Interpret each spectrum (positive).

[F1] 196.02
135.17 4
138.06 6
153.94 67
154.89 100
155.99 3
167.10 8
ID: Reads as inorganic or metal-containing ion. A better scan would help confirm this. Elutes at 1439 s.

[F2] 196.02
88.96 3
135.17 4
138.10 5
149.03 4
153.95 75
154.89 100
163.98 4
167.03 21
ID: Reads as inorganic or metal-containing ion. A better scan would help confirm this. Elutes at 1438 s.

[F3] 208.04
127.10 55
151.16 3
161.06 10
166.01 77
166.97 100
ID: Reads as inorganic or metal-containing ion. A better scan would help confirm this. Elutes at 1439 s.

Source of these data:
Sample origin: Thalassiosira pseudonana
Acquired on: Thermo Scientific LTQ FT Ultra
Method: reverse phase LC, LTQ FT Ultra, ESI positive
Extract: 90:10 water:acetonitrile
Title: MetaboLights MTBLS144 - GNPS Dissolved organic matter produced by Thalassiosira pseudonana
